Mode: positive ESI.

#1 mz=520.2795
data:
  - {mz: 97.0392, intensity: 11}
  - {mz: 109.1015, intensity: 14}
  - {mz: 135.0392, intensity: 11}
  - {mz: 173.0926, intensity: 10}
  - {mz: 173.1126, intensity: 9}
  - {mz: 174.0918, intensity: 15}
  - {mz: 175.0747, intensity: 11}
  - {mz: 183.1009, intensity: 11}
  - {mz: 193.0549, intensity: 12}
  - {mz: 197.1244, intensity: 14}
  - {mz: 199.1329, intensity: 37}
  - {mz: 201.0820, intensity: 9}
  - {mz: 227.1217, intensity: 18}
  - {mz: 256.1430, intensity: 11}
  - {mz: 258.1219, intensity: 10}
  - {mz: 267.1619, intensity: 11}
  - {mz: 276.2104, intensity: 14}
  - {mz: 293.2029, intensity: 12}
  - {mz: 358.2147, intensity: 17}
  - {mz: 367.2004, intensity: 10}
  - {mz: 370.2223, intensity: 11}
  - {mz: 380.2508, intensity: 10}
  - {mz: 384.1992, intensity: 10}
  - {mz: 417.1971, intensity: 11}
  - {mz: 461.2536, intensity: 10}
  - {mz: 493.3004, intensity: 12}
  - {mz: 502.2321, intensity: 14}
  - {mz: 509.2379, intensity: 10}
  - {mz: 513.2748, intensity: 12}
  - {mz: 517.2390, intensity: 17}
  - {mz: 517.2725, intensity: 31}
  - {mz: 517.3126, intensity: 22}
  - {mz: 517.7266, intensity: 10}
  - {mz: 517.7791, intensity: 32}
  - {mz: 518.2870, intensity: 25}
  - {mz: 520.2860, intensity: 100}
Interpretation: Fragments with one fitting formula: 109.1015 C8H13+, 97.0392 C4H5N2O+. Elutes at 4.1 min.

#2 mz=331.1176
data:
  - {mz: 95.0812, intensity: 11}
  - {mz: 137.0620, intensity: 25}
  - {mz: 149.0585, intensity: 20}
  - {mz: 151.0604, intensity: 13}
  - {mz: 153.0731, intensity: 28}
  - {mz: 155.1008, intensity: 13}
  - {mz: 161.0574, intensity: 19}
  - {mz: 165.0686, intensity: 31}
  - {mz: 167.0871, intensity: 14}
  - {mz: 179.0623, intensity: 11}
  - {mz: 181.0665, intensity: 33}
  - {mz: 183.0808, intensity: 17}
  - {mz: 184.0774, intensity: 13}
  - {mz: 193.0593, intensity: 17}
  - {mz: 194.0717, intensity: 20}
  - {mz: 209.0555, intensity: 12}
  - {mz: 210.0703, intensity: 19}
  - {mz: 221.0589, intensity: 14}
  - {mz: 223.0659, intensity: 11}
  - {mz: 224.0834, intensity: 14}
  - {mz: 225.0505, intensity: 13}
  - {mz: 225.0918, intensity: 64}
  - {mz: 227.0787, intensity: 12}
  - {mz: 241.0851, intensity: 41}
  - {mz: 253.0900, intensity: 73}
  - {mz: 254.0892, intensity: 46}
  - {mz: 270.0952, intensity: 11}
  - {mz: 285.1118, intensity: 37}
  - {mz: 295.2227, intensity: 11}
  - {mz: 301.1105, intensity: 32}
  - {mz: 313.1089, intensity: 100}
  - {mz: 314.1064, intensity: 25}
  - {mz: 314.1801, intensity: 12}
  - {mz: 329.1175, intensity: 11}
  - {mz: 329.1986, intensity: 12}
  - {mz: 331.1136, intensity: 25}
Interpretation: Composition C18H19O6+; not identified further. Elutes at 3.3 min.

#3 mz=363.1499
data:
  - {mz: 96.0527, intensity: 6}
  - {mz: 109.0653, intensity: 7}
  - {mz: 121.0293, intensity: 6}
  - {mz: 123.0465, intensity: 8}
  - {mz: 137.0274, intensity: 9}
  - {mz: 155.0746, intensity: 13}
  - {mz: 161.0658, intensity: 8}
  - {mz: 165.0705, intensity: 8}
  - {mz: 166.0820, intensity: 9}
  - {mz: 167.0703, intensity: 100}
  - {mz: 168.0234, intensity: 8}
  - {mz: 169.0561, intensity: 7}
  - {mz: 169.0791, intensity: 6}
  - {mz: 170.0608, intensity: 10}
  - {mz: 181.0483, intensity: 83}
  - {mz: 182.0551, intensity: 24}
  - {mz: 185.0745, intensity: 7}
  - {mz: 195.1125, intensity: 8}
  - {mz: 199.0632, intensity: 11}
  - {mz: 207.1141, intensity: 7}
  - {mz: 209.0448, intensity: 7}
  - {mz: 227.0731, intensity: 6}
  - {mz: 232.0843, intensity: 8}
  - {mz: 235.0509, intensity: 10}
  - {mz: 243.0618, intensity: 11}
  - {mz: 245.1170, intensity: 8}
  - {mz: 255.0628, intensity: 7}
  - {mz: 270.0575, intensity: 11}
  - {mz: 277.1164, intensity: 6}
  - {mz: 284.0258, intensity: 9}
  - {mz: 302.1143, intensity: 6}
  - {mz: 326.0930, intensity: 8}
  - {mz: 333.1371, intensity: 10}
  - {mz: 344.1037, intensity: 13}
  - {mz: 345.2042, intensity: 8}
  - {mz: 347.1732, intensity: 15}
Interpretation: Fragments with one fitting formula: 165.0705 C13H9+, 109.0653 C7H9O+. Elutes at 1.8 min.
